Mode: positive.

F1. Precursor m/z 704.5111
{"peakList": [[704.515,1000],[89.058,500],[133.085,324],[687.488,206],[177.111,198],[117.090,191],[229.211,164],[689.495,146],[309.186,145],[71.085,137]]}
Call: Mass differences fit NH3 to 687.488. Best ion formula, uncertain: C34H74NO13+. Retention 2.3 min.

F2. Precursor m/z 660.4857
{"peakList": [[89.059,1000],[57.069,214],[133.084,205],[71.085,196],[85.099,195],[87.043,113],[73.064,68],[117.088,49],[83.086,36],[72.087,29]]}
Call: Tentatively CCCCCCCCCCOCCOCCOCCOCCOCCOCCOCCOCCOCCOCCOCCO or a related isomer (C32H66O12, [M+NH4]+). Retention 2.3 min.
Chance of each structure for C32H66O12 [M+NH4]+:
CCCCCCCCCCOCCOCCOCCOCCOCCOCCOCCOCCOCCOCCOCCO: 0.60
something else: 0.40

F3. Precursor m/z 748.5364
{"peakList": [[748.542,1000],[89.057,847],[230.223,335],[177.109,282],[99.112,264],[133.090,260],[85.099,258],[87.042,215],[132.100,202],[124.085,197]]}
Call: Best ion formula, uncertain: C36H78NO14+. This scan alone may not settle the call. Retention 2.3 min.

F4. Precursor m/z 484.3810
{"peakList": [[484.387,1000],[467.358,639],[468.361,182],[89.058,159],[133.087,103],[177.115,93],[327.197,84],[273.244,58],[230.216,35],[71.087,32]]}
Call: Tentatively CCCCCCCCCCOCCOCCOCCOCCOCCOCCOCCO or a related isomer (C24H50O8, [M+NH4]+). Retention 2.3 min.
Chance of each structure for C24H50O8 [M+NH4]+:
CCCCCCCCCCOCCOCCOCCOCCOCCOCCOCCO: 0.57
CC(C)CCCCCCCOCCOCCOCCOCCOCCOCCOCCO: 0.06
something else: 0.37

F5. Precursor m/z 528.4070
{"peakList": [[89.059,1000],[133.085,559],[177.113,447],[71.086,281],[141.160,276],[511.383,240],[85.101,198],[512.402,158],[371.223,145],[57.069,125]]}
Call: Mass differences fit NH3 to 511.383. Fragments: 133.085 C6H13O3+, 89.059 C4H9O2+. Tentatively CCCCCCCCCCOCCOCCOCCOCCOCCOCCOCCOCCO or a related isomer (C26H54O9, [M+NH4]+). Retention 2.4 min.
Chance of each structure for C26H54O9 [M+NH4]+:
CCCCCCCCCCOCCOCCOCCOCCOCCOCCOCCOCCO: 0.69
something else: 0.31

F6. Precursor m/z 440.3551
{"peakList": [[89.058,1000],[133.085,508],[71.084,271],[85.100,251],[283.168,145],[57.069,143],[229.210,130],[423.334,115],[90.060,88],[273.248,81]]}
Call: Assigned ions: 423.334 C22H47O7+, 133.085 C6H13O3+, 89.058 C4H9O2+, 85.100 C6H13+, 71.084 C5H11+, 57.069 C4H9+. Tentatively CCCCCCCCCCOCCOCCOCCOCCOCCOCCO or a related isomer (C22H46O7, [M+NH4]+). Retention 2.4 min.
Chance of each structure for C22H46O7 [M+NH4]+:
CCCCCCCCCCOCCOCCOCCOCCOCCOCCO: 0.61
CC(C)CCCCCCCOCCOCCOCCOCCOCCOCCO: 0.06
something else: 0.33

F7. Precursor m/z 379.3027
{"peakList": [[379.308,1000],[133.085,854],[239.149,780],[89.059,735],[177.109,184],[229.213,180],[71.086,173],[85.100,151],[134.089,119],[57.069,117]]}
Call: Peaks explained: 239.149 C10H23O6+, 229.213 C14H29O2+, 133.085 C6H13O3+, 89.059 C4H9O2+. Ion C20H43O6+, likely [M+H]+ of C20H42O6; structure open. Likely class: Organooxygen compounds. Retention 2.4 min.
Chance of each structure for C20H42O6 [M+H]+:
2-[2-[2-[2-(2-decoxyethoxy)ethoxy]ethoxy]ethoxy]ethanol, CCCCCCCCCCOCCOCCOCCOCCOCCO: 0.30
CCCCCCCCC(C)OCCOCCOCCOCCOCCO: 0.17
CCCCCCC(C)CCOCCOCCOCCOCCOCCO: 0.04
something else: 0.49

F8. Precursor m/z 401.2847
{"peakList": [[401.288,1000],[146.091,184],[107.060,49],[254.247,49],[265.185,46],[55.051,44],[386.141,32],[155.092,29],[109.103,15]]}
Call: Best ion formula, uncertain: C20H42NaO6+. This ion alone may not settle the call. Retention 2.4 min.

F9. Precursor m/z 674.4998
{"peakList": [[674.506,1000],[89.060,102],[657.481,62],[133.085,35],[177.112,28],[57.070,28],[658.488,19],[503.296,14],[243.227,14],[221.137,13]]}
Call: Peaks explained: 657.481 C33H69O12+, 89.060 C4H9O2+. Tentatively CCCCCCCCCCCOCCOCCOCCOCCOCCOCCOCCOCCOCCOCCOCCO or a related isomer (C33H68O12, [M+NH4]+). Retention 2.4 min.
Chance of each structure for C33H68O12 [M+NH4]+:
CCCCCCCCCCCOCCOCCOCCOCCOCCOCCOCCOCCOCCOCCOCCO: 0.53
CCCCCCCOCCOCCOCCOCCOCCOCCOCCOCCOCCOCCOCCOCCCC: 0.03
something else: 0.44

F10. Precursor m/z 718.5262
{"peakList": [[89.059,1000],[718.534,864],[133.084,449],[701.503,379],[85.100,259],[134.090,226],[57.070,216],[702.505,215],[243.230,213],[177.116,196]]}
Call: Mass differences fit NH3 to 701.503. Tentatively CCCCCCCCCCCOCCOCCOCCOCCOCCOCCOCCOCCOCCOCCOCCOCCO or a related isomer (C35H72O13, [M+NH4]+). Retention 2.4 min.
Chance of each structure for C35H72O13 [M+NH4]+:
CCCCCCCCCCCOCCOCCOCCOCCOCCOCCOCCOCCOCCOCCOCCOCCO: 0.43
something else: 0.57

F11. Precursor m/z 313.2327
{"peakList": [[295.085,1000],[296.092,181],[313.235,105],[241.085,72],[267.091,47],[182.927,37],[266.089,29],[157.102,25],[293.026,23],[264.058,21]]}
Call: Ion formula C16H34NaO4+; adduct and structure open. This ion alone may not settle the call. Retention 2.4 min.

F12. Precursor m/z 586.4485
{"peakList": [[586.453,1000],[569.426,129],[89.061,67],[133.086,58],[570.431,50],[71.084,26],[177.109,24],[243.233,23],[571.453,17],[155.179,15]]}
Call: Mass differences fit NH3 to 569.426. Fragment formulas: 569.426 C29H61O10+, 133.086 C6H13O3+, 89.061 C4H9O2+, 71.084 C5H11+. Tentatively CCCCCCCCCCCOCCOCCOCCOCCOCCOCCOCCOCCOCCO or a related isomer (C29H60O10, [M+NH4]+). Retention 2.4 min.
Chance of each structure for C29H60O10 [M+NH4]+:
CCCCCCCCCCCOCCOCCOCCOCCOCCOCCOCCOCCOCCO: 0.43
CC(C)CCCCCCCCOCCOCCOCCOCCOCCOCCOCCOCCOCCO (in silico): 0.03
something else: 0.54

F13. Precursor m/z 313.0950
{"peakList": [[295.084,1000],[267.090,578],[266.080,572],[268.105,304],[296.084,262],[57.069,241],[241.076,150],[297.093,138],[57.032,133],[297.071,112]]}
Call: Mass differences fit H2O to 295.084, CH2O2 to 267.090. Fragment formulas: 295.084 C20H11N2O+, 267.090 C19H11N2+, 241.076 C17H9N2+. Best ion formula, uncertain: C20H13N2O2+. Retention 2.4 min.

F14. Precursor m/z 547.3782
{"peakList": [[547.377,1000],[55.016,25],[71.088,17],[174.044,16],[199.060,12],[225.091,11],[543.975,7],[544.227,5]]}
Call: Tentatively CCCCCCCCCCCOCCOCCOCCOCCOCCOCCOCCOCCO or a related isomer (C27H56O9, [M+Na]+). Likely class: Organooxygen compounds. This ion alone may not settle the call. Retention 2.5 min.

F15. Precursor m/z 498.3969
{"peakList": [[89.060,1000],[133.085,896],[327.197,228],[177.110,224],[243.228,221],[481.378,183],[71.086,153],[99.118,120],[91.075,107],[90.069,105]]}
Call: Tentatively CCCCCCCCCCCOCCOCCOCCOCCOCCOCCOCCO or a related isomer (C25H52O8, [M+NH4]+). Retention 2.5 min.
Chance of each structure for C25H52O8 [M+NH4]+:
CCCCCCCCCCCOCCOCCOCCOCCOCCOCCOCCO: 0.52
something else: 0.48

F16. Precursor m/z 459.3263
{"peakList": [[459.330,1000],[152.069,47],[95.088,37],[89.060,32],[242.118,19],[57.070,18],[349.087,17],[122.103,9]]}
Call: Ion formula C23H48NaO7+; adduct and structure open. This ion alone may not settle the call. Retention 2.5 min.

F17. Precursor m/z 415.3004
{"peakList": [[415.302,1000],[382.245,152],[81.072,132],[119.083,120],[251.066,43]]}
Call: Ion formula C21H44NaO6+; adduct and structure open. This ion alone may not settle the call. Retention 2.5 min.

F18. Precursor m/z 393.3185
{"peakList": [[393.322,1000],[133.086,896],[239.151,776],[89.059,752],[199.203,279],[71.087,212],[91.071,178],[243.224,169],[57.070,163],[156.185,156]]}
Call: Tentatively 2-[2-[2-[2-(2-undecoxyethoxy)ethoxy]ethoxy]ethoxy]ethanol, CCCCCCCCCCCOCCOCCOCCOCCOCCO or a related isomer (C21H44O6, [M+H]+). This scan alone may not settle the call. Retention 2.5 min.
Chance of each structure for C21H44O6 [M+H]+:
2-[2-[2-[2-(2-undecoxyethoxy)ethoxy]ethoxy]ethoxy]ethanol, CCCCCCCCCCCOCCOCCOCCOCCOCCO: 0.51
CCCCCCCCCCOCCOCCOCCOCCOCCOC: 0.04
CCCCCCC(C)CCCOCCOCCOCCOCCOCCO: 0.03
something else: 0.42

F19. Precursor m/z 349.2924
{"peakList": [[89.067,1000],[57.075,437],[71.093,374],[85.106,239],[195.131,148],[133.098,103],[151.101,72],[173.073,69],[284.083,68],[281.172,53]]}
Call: Best ion formula, uncertain: C19H41O5+. This scan alone may not settle the call. Much of the strong signal is not assigned to this ion. Retention 2.5 min.

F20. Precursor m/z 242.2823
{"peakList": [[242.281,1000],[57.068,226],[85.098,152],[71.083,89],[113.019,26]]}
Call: Ion formula C16H36N+; adduct and structure open. This scan alone may not settle the call. Retention 2.6 min.

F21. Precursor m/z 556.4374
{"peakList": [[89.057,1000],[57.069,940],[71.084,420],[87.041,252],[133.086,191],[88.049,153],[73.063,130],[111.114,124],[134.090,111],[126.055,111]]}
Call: Ion C28H62NO9+, likely [M+NH4]+ of C28H58O9; structure open. Much of the strong signal is not assigned to this ion. Retention 2.6 min.

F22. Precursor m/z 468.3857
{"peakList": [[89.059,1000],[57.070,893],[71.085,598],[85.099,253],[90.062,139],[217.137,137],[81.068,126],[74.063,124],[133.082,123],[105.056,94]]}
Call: Tentatively Hexaethylene glycol monododecyl ether, CCCCCCCCCCCCOCCOCCOCCOCCOCCOCCO or a related isomer (C24H50O7, [M+NH4]+). This scan alone may not settle the call. Retention 2.6 min.
Chance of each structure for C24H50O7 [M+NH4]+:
Hexaethylene glycol monododecyl ether, CCCCCCCCCCCCOCCOCCOCCOCCOCCOCCO: 0.50
something else: 0.50

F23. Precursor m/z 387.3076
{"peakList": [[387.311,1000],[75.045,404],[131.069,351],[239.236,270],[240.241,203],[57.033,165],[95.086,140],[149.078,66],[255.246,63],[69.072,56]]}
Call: Ion C22H43O5+, likely [M+H]+ of C22H42O5; structure open. This scan alone may not settle the call. Retention 2.6 min.

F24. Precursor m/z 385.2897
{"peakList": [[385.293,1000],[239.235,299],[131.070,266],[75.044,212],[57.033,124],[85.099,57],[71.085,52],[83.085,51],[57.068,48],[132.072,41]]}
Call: Best ion formula, uncertain: C20H42NaO5+. Retention 2.6 min.
Chance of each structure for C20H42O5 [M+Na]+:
3-(2-hydroxy-3-tetradecoxypropoxy)propane-1,2-diol, CCCCCCCCCCCCCCOCC(O)COCC(O)CO: 0.24
something else: 0.76

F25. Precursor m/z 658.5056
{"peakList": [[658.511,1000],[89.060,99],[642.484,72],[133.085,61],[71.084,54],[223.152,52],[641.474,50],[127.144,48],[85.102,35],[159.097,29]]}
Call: Main product ions: 223.152 C10H23O5+, 133.085 C6H13O3+, 89.060 C4H9O2+, 85.102 C6H13+, 71.084 C5H11+. Best ion formula, uncertain: C33H72NO11+. Retention 2.7 min.
Chance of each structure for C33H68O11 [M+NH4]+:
C13-Alcohol-10-ethoxylate, CCCCCCCCCCCCCOCCOCCOCCOCCOCCOCCOCCOCCOCCOCCO: 0.38
something else: 0.62

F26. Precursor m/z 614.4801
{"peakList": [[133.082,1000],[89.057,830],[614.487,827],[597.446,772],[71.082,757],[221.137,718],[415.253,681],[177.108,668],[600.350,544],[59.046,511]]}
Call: Best ion formula, uncertain: C31H68NO10+. Much of the strong signal is not assigned to this ion. Retention 2.7 min.

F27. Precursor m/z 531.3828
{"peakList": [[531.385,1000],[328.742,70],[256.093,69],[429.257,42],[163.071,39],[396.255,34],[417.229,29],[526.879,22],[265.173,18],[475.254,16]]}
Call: Ion formula C27H56NaO8+; adduct and structure open. This ion alone may not settle the call. Retention 2.7 min.

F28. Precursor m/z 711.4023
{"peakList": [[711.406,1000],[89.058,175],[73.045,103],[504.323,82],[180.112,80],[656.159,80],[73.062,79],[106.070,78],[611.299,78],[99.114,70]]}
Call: Small ions: 89.058 C4H9O2+. No confident formula. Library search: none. Retention 2.7 min.

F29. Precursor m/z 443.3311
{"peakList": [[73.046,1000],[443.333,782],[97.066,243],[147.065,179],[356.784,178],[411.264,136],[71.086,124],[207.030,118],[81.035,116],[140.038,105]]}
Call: Reads as siloxane background ion. This scan alone may not settle the call. Retention 2.7 min.

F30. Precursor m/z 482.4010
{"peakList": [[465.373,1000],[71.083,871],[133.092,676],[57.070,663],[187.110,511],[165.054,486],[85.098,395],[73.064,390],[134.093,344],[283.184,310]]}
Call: Mass differences fit NH3 to 465.373. Best ion formula, uncertain: C25H56NO7+. This scan alone may not settle the call. Retention 2.7 min.

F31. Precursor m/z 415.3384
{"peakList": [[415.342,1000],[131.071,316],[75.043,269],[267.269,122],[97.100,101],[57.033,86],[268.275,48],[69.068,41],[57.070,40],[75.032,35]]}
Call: Ion C24H47O5+, likely [M+H]+ of C24H46O5; structure open. Retention 2.8 min.

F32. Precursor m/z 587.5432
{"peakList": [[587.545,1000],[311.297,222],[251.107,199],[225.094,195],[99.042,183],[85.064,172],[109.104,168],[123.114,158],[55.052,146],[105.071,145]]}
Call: Best ion formula, uncertain: C36H72N2NaO2+. This ion alone may not settle the call. Retention 2.8 min.

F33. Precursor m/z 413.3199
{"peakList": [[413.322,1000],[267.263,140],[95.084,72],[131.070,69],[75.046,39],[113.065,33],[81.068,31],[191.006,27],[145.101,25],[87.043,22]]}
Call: Mass differences fit C6H10O4 to 267.263. Ion formula C24H45O5+; adduct and structure open. This scan alone may not settle the call. Retention 2.9 min.

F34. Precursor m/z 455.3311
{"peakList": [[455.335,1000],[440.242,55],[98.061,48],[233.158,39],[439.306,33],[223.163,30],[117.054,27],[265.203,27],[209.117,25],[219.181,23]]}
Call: Best ion formula, uncertain: C24H48NaO6+. This scan alone may not settle the call. Retention 2.9 min.

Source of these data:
Organism or sample type: Antarctic bacteria
Acquired on: Agilent QTOF
Dataset: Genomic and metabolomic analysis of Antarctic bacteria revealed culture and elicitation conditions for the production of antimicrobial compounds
